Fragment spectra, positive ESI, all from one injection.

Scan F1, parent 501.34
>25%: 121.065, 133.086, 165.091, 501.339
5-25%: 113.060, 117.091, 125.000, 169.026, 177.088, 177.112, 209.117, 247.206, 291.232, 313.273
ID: Low-mass fragments fit 121.065 C8H9O+, 117.091 C6H13O2+, 113.060 C6H9O2+. No confident formula. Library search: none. Retention time: 30.8 min.

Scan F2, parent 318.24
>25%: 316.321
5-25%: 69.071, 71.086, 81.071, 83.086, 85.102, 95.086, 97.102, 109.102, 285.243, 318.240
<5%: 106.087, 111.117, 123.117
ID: Low-mass fragments fit 109.102 C8H13+, 97.102 C7H13+, 95.086 C7H11+, 85.102 C6H13+, 83.086 C6H11+, 81.071 C6H9+, 71.086 C5H11+, 69.071 C5H9+. No confident formula. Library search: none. Retention time: 30.8 min.

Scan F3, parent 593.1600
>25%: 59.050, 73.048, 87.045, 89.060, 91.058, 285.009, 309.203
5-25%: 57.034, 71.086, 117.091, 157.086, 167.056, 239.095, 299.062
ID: Reads as siloxane background ion. Retention time: 31.0 min.

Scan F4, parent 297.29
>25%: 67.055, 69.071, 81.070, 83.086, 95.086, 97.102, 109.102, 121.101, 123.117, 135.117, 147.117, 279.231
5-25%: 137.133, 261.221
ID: Low-mass fragments fit 137.133 C10H17+, 123.117 C9H15+, 109.102 C8H13+, 97.102 C7H13+, 95.086 C7H11+, 83.086 C6H11+, 81.070 C6H9+, 69.071 C5H9+, 67.055 C5H7+. No confident formula. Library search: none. Retention time: 30.8 min.

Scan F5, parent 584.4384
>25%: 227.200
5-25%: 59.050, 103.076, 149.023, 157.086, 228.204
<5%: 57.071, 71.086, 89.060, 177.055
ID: Low-mass fragments fit 103.076 C5H11O2+, 59.050 C3H7O+. No confident formula. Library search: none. Retention time: 30.8 min.

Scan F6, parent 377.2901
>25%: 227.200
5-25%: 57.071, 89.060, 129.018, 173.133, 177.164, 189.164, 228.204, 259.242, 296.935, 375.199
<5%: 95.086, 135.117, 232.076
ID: Low-mass fragments fit 173.133 C13H17+, 89.060 C4H9O2+, 57.071 C4H9+. No confident formula. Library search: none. Retention time: 30.9 min.

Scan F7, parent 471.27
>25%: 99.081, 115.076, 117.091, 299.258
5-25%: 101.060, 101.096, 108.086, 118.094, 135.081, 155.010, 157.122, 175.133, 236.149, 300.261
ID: Low-mass fragments fit 117.091 C6H13O2+, 115.076 C6H11O2+, 101.096 C6H13O+, 101.060 C5H9O2+, 99.081 C6H11O+. No confident formula. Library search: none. Retention time: 30.8 min.

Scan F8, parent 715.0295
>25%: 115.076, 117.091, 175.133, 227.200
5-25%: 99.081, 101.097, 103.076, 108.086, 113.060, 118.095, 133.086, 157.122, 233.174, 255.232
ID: Low-mass fragments fit 117.091 C6H13O2+, 115.076 C6H11O2+, 113.060 C6H9O2+, 103.076 C5H11O2+, 101.097 C6H13O+, 99.081 C6H11O+. No confident formula. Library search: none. Retention time: 30.8 min.

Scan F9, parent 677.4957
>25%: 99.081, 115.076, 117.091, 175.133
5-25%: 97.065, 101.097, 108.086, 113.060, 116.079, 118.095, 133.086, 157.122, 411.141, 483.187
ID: Low-mass fragments fit 117.091 C6H13O2+, 115.076 C6H11O2+, 113.060 C6H9O2+, 101.097 C6H13O+, 99.081 C6H11O+, 97.065 C6H9O+. No confident formula. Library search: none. Retention time: 31.0 min.

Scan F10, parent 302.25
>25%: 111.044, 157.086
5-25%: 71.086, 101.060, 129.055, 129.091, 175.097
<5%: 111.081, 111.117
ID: Low-mass fragments fit 101.060 C5H9O2+, 71.086 C5H11+. No confident formula. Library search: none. Retention time: 30.9 min.

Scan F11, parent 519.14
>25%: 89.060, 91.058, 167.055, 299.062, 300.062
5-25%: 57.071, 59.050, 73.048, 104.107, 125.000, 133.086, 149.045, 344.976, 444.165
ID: Reads as siloxane background ion. Retention time: 31.0 min.

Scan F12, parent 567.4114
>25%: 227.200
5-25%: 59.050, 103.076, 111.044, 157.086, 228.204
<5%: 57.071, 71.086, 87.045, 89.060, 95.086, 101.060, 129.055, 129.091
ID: Low-mass fragments fit 111.044 C6H7O2+, 103.076 C5H11O2+, 59.050 C3H7O+. No confident formula. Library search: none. Retention time: 30.8 min.

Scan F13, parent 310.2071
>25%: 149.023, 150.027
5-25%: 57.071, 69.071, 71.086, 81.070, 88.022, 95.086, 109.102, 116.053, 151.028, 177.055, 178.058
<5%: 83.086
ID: Low-mass fragments fit 109.102 C8H13+, 95.086 C7H11+, 81.070 C6H9+, 71.086 C5H11+, 69.071 C5H9+. No confident formula. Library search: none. Retention time: 30.8 min.

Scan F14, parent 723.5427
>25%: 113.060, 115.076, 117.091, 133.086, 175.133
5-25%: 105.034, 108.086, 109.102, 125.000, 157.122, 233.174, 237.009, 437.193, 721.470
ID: Low-mass fragments fit 117.091 C6H13O2+, 115.076 C6H11O2+, 113.060 C6H9O2+, 109.102 C8H13+. No confident formula. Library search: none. Retention time: 30.8 min.

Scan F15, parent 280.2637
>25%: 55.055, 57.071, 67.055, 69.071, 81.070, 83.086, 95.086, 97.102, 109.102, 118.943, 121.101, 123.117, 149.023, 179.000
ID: Low-mass fragments fit 123.117 C9H15+, 121.101 C9H13+, 109.102 C8H13+, 97.102 C7H13+, 95.086 C7H11+, 83.086 C6H11+, 81.070 C6H9+, 69.071 C5H9+, 67.055 C5H7+, 57.071 C4H9+. No confident formula. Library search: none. Retention time: 30.8 min.

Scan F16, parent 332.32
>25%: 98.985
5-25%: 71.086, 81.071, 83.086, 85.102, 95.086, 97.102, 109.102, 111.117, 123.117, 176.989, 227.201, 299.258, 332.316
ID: Low-mass fragments fit 123.117 C9H15+, 111.117 C8H15+, 109.102 C8H13+, 97.102 C7H13+, 95.086 C7H11+, 85.102 C6H13+, 83.086 C6H11+, 81.071 C6H9+, 71.086 C5H11+. No confident formula. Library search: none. Retention time: 30.8 min.

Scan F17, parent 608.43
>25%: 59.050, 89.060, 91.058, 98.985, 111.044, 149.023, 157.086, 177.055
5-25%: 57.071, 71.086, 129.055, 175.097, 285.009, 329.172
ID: Low-mass fragments fit 129.055 C6H9O3+, 111.044 C6H7O2+, 89.060 C4H9O2+, 71.086 C5H11+, 59.050 C3H7O+. Possible markers: 89.060 (polyethylene glycol unit). No confident formula. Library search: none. Retention time: 31.0 min.

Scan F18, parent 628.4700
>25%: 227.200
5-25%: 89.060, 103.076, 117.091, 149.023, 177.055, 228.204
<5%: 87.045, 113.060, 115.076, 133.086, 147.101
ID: Low-mass fragments fit 117.091 C6H13O2+, 103.076 C5H11O2+, 89.060 C4H9O2+. No confident formula. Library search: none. Retention time: 30.8 min.

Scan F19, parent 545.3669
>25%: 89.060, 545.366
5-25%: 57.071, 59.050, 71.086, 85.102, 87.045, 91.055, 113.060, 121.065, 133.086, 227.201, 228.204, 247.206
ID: Low-mass fragments fit 121.065 C8H9O+, 113.060 C6H9O2+, 91.055 C7H7+, 89.060 C4H9O2+, 87.045 C4H7O2+, 85.102 C6H13+, 71.086 C5H11+, 59.050 C3H7O+. Possible markers: 89.060 (polyethylene glycol unit). No confident formula. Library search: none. Retention time: 30.8 min.

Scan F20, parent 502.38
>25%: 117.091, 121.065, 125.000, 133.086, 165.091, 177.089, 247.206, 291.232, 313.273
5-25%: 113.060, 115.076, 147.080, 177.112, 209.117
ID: Low-mass fragments fit 121.065 C8H9O+, 117.091 C6H13O2+, 115.076 C6H11O2+, 113.060 C6H9O2+. No confident formula. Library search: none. Retention time: 30.8 min.

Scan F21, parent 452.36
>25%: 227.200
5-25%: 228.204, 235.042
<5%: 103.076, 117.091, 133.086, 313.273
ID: No confident formula. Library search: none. Retention time: 30.9 min.

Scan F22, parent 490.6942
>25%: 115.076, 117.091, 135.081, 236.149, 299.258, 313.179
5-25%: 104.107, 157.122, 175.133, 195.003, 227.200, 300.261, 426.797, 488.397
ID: Low-mass fragments fit 117.091 C6H13O2+, 115.076 C6H11O2+, 104.107 C5H14NO+. Possible markers: 104.107 (choline). No confident formula. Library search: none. Retention time: 30.8 min.

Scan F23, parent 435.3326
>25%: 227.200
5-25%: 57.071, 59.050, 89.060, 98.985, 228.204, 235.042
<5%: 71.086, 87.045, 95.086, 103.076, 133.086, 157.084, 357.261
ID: Low-mass fragments fit 89.060 C4H9O2+, 59.050 C3H7O+, 57.071 C4H9+. No confident formula. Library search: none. Retention time: 30.9 min.

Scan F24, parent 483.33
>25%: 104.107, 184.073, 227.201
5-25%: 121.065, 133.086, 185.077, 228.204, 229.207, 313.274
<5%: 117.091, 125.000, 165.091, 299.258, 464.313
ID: Low-mass fragments fit 121.065 C8H9O+, 104.107 C5H14NO+. Possible markers: 104.107 (choline). No confident formula. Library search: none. Retention time: 31.0 min.

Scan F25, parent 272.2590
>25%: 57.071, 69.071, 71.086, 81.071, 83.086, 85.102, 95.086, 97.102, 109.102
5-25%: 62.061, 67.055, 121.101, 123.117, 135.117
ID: Low-mass fragments fit 97.102 C7H13+, 85.102 C6H13+, 83.086 C6H11+, 71.086 C5H11+, 69.071 C5H9+, 67.055 C5H7+, 62.061 C2H8NO+. No confident formula. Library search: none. Retention time: 30.9 min.

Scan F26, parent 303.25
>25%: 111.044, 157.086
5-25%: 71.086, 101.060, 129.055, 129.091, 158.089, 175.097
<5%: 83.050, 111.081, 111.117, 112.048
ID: Low-mass fragments fit 101.060 C5H9O2+, 71.086 C5H11+. No confident formula. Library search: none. Retention time: 30.9 min.

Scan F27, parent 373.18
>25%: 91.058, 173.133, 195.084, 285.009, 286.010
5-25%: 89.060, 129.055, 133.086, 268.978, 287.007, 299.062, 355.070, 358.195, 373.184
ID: Low-mass fragments fit 129.055 C6H9O3+, 89.060 C4H9O2+. Possible markers: 89.060 (polyethylene glycol unit). No confident formula. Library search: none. Retention time: 30.9 min.

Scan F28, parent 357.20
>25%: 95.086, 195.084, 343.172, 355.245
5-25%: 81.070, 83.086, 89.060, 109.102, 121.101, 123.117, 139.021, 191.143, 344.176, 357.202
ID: Low-mass fragments fit 123.117 C9H15+, 121.101 C9H13+, 109.102 C8H13+, 95.086 C7H11+, 89.060 C4H9O2+, 83.086 C6H11+, 81.070 C6H9+. No confident formula. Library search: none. Retention time: 30.9 min.

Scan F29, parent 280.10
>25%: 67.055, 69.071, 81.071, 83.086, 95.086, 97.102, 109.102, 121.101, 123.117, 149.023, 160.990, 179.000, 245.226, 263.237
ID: Low-mass fragments fit 123.117 C9H15+, 121.101 C9H13+, 109.102 C8H13+, 97.102 C7H13+, 95.086 C7H11+, 83.086 C6H11+, 81.071 C6H9+, 69.071 C5H9+, 67.055 C5H7+. No confident formula. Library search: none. Retention time: 30.9 min.

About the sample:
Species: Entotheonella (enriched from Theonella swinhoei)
Instrument: Q Exactive
Data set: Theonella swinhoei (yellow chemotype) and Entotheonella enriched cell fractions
